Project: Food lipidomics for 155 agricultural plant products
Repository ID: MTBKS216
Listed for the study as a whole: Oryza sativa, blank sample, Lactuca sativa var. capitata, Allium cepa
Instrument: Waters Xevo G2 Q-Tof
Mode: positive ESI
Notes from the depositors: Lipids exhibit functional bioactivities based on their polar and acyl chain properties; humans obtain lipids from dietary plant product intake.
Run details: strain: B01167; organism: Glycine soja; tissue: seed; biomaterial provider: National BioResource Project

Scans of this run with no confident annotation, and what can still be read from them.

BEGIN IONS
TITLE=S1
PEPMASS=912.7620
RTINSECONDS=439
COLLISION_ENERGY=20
135.1165 22 C10H15+
259.2072 17 C18H27O+
277.2099 29
599.4991 91
600.5054 23
601.4989 56
601.5297 72
602.5172 57 C38H68NO4+
611.4653 54 C39H63O5+
612.4705 24
613.4778 83
615.4979 80 C39H67O5+
616.4944 28 C38H66NO5+
617.5012 100
617.5255 81
618.5088 39 C38H68NO5+
877.7314 26 C57H97O6+ (H2O + NH3 lost)
912.7703 17 C57H102NO7+ precursor
END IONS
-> Composition C57H102NO7+; not identified further. A better scan would help confirm this. Estimated probability 0.94.

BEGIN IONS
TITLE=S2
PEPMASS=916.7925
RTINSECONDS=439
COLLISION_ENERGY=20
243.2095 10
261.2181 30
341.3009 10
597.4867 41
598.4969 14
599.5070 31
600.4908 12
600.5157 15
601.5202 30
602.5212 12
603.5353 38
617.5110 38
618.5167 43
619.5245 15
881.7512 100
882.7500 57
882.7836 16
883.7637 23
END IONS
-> Composition C57H106NO7+; not identified further.

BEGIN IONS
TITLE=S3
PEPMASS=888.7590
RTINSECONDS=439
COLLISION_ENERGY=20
161.1336 21 C12H17+
259.2078 40 C18H27O+
397.3812 24 C29H49+
573.4916 29 C37H65O4+
575.4955 35
579.5173 26
589.4768 80
590.4875 29
591.4930 82
591.5187 24 C34H71O7+
592.4996 55 C36H66NO5+
593.5007 22
595.4623 100 C35H63O7+
601.5084 60 C35H69O7+
602.5249 31
615.4745 46
615.4996 60 C39H67O5+
855.7352 37
END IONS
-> Ion formula probably C55H102NO7+. A better scan would help confirm this. Estimated probability 0.86.

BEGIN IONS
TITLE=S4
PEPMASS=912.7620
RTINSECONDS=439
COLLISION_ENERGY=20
259.2050 16 C18H27O+
493.3753 11
599.4877 22 C35H67O7+
599.5060 43 C39H67O4+
600.4961 11 C38H66NO4+
601.5164 83
602.5195 30
611.4589 15
611.4831 12
612.4648 15 C38H62NO5+
613.4800 28
614.4904 12
615.4945 42
616.5030 14
617.5114 100 C39H69O5+
618.5112 23 C38H68NO5+
877.7143 11
912.7593 14 C57H102NO7+ precursor
END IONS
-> Composition C57H102NO7+; not identified further. A better scan would help confirm this. Estimated probability 0.95.

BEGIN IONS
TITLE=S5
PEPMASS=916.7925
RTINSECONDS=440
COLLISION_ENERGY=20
261.2250 26
597.4857 44
598.4941 11
599.5023 28 C39H67O4+
600.5032 32 C38H66NO4+
601.4951 15
601.5266 21 C39H69O4+
602.5275 18
603.5295 37
604.5343 12
617.5109 33
618.4722 11 C37H64NO6+
618.5192 53
619.5222 15
628.7565 11
881.7523 100
882.7592 81 C56H100NO6+ (CH6O lost)
883.7611 22
END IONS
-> Composition C57H106NO7+; not identified further. Class: Glycerolipids. Estimated probability 1.00.

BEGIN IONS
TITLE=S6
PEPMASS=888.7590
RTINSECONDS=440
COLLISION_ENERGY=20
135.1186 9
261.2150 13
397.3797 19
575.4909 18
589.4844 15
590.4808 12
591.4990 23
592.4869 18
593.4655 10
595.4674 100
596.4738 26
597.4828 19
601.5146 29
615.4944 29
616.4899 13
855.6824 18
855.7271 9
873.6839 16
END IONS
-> Ion formula probably C55H102NO7+. A better scan would help confirm this. Some main peaks are unassigned, so the spectrum may be mixed.

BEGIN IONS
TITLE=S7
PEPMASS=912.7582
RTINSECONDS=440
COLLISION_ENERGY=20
109.0995 10
259.2054 16 C18H27O+
263.2393 9 C18H31O+
299.2675 11
599.4952 74 C35H67O7+
600.4968 16
601.5160 74
602.5220 27
611.4662 36 C39H63O5+
612.4541 10
615.4955 34
616.5053 11
617.5068 100
618.5082 19
619.5277 9 C39H71O5+
877.7363 12 C57H97O6+ (H2O + NH3 lost)
879.7303 10
912.7504 14
END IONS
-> Ion formula probably C57H102NO7+. Estimated probability 0.64.

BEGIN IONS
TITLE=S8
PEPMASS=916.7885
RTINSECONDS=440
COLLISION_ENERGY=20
259.1925 17 C14H27O4+
261.2223 23 C18H29O+
597.4832 58
598.4857 29
599.5069 13 C39H67O4+
600.5104 30
601.5173 43 C39H69O4+
602.5209 14
603.5229 35 C35H71O7+
603.5547 15 C36H75O6+
616.4922 27 C38H66NO5+
617.4794 13 C38H65O6+
617.5154 33 C39H69O5+
618.5186 36
881.7508 100
882.7300 22
882.7674 55
883.7900 12
END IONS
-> Composition C57H106NO7+; not identified further. Estimated probability 1.00.

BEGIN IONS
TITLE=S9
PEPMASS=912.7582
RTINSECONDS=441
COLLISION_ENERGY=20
593.4409 10 C35H61O7+
598.4780 9
599.4884 37 C35H67O7+
599.5140 39
600.5023 25 C38H66NO4+
601.5124 66
602.5168 14
611.4512 21
611.4809 19
613.4813 19 C39H65O5+
615.4736 26
615.4985 33 C39H67O5+
617.5123 100 C39H69O5+
618.5190 19
619.5168 10
877.7119 10
878.7399 13
897.7523 15
END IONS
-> Composition C57H102NO7+; not identified further. A better scan would help confirm this. Estimated probability 0.95.

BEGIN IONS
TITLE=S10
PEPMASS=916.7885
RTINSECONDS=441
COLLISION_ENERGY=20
243.2129 10 C18H27+
261.2188 24
597.4835 42
598.5010 11
599.4952 27 C35H67O7+
600.5036 26 C38H66NO4+
601.5044 20 C35H69O7+
601.5319 14
602.5101 12
602.5338 10 C35H72NO6+
603.5248 38 C35H71O7+
615.4983 9 C39H67O5+
617.5116 21 C39H69O5+
618.5165 30 C38H68NO5+
619.5265 10
881.7507 100
882.7516 54 C56H100NO6+ (CH6O lost)
883.7635 18
END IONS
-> Composition C57H106NO7+; not identified further. A better scan would help confirm this. Estimated probability 0.97.

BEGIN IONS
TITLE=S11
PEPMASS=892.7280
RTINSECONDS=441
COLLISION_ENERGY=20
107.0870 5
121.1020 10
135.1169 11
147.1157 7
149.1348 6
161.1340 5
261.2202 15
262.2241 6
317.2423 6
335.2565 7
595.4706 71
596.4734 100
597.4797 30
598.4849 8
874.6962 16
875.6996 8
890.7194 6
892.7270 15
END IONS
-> Low-mass fragments fit 161.1340 C12H17+, 121.1020 C9H13+, 107.0870 C8H11+.

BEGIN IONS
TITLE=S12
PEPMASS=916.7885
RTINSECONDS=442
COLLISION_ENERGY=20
261.2245 25 C18H29O+
597.4825 35
599.5023 31 C39H67O4+
600.4999 48 C38H66NO4+
601.5143 49
602.5118 13 C38H68NO4+
603.4838 13
603.5336 31 C39H71O4+
604.5391 14
615.4954 18
616.5065 20
617.5039 39
618.4970 16
618.5221 28
881.7570 100 C57H101O6+ (H2O + NH3 lost)
882.7373 29
882.7747 32
883.7520 19
END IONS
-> Ion formula probably C57H106NO7+. Estimated probability 0.74.

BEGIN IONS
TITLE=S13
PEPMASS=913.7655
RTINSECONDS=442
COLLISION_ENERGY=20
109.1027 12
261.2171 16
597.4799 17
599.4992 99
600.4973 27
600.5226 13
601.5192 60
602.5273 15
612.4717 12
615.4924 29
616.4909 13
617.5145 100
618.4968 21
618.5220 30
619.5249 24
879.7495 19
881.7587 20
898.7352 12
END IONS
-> Ion formula probably C57H102NO7+. What was isolated is the M+1 isotope of that ion. Estimated probability 0.85.

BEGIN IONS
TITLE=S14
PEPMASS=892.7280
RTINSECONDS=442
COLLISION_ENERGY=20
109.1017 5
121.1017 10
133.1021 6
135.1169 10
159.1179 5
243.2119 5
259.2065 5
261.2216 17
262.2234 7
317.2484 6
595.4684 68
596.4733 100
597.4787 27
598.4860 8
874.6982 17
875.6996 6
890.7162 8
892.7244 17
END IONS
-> Low-mass fragments fit 133.1021 C10H13+, 121.1017 C9H13+, 109.1017 C8H13+.

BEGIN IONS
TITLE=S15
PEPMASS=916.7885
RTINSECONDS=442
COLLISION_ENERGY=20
147.1170 18 C11H15+
492.3629 18
597.4793 40 C35H65O7+
599.4850 22
599.5125 63
600.5029 100 C38H66NO4+
601.5020 53 C35H69O7+
601.5351 25
602.5331 36 C35H72NO6+
603.5368 30 C39H71O4+
616.4965 20 C38H66NO5+
617.5043 47
617.5259 17
618.5104 72 C38H68NO5+
881.7568 85 C57H101O6+ (H2O + NH3 lost)
882.7614 44 C56H100NO6+ (CH6O lost)
883.7650 27
898.7601 16
END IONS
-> Ion formula probably C57H106NO7+. Estimated probability 0.74.

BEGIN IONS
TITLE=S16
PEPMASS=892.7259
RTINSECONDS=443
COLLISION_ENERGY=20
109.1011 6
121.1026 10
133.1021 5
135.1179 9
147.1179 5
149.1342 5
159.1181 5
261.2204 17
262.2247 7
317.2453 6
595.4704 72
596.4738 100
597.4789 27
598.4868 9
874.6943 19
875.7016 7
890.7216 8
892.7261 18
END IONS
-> Low-mass fragments fit 159.1181 C12H15+, 149.1342 C11H17+, 147.1179 C11H15+, 135.1179 C10H15+, 133.1021 C10H13+, 121.1026 C9H13+.

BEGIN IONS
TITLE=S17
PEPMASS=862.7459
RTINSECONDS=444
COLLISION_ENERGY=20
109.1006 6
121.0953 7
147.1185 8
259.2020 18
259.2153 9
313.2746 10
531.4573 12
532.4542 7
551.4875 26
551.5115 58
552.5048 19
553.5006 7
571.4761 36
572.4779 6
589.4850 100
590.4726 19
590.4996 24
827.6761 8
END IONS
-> Ion formula probably C53H100NO7+.

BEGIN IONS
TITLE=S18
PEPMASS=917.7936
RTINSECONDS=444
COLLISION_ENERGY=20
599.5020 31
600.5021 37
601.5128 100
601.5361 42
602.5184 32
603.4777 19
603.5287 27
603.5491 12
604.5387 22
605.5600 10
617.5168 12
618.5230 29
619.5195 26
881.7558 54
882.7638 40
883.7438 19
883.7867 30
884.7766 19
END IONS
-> Ion formula probably C57H106NO7+. Class: Glycerolipids. What was isolated is the M+1 isotope of that ion. Estimated probability 0.89.

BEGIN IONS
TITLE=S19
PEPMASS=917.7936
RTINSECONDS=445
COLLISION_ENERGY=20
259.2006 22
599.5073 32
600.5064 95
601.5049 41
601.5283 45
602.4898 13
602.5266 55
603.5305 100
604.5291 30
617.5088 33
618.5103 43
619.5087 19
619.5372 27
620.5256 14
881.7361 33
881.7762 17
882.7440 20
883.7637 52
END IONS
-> Ion formula probably C57H106NO7+. What was isolated is the M+1 isotope of that ion. Estimated probability 0.71.

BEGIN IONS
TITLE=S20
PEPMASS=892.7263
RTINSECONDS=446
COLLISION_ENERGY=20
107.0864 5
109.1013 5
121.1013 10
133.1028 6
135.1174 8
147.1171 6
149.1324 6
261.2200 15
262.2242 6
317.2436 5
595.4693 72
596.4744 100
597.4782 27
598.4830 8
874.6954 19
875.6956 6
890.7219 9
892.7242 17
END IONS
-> Low-mass fragments fit 135.1174 C10H15+, 133.1028 C10H13+, 107.0864 C8H11+.

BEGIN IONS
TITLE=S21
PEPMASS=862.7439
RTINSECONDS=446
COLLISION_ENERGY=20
171.1251 15
259.2000 17
259.2132 27
313.2778 13
531.4569 12
551.4920 72
551.5139 52
552.5005 14 C34H66NO4+
552.5247 15
571.4542 20
573.4891 16 C37H65O4+
589.4859 100 C37H65O5+
589.5140 21
590.4827 42 C36H64NO5+
590.5077 14
591.4914 23
727.4678 13
827.7224 34 C53H95O6+ (H2O + NH3 lost)
END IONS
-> Ion formula probably C53H100NO7+. Estimated probability 0.80.

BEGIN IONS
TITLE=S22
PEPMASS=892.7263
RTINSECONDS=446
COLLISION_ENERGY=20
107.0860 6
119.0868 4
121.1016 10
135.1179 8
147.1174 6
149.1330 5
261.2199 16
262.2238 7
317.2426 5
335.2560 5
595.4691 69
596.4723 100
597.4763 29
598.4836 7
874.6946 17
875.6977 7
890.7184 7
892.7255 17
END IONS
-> Low-mass fragments fit 147.1174 C11H15+, 135.1179 C10H15+, 121.1016 C9H13+, 107.0860 C8H11+.

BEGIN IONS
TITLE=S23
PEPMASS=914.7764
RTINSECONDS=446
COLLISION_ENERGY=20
339.2878 11
475.3704 14
491.3712 12
599.5019 92 C39H67O4+
600.5060 49 C38H66NO4+
601.5149 87
602.5215 35 C38H68NO4+
603.5107 14
615.4982 56 C39H67O5+
616.5014 27
617.5102 100
618.5004 18
618.5251 32
879.7386 27
880.7592 17
897.7549 13 C57H101O7+ (NH3 lost)
898.7495 13 C56H100NO7+ (CH4 lost)
914.7828 11 C57H104NO7+ precursor
END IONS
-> Composition C57H104NO7+; not identified further. Estimated probability 1.00.

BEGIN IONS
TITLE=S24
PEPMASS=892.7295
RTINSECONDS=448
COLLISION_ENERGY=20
107.0858 6 C8H11+
109.1014 4 C8H13+
121.1015 10 C9H13+
133.1008 5 C10H13+
135.1161 7 C10H15+
149.1328 4 C11H17+
173.1346 4 C13H17+
261.2224 14 C18H29O+
262.2245 6
317.2476 5 C21H33O2+
335.2585 5 C21H35O3+
595.4728 64 C39H63O4+
596.4775 100
597.4796 29
874.6661 5
874.7048 19
875.7101 7
892.7294 16
END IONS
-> Ion C57H98NO6+, likely [M+NH4]+ of C57H94O6; structure open. A better scan would help confirm this. Estimated probability 0.90.

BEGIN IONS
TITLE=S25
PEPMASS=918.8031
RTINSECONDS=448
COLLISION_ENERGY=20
123.1191 24
263.2314 19
599.5018 52
600.4632 18
600.4984 19
601.5005 29
601.5251 29 C39H69O4+
602.5417 18 C35H72NO6+
603.5143 41
603.5388 100 C39H71O4+
604.5327 41 C38H70NO4+
605.5548 18 C39H73O4+
616.4888 21
617.5041 37
618.5212 21
883.7404 20
883.7726 68 C57H103O6+ (H2O + NH3 lost)
884.7800 52 C56H102NO6+ (CH6O lost)
END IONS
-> Ion formula probably C57H108NO7+. A better scan would help confirm this. Estimated probability 0.75.
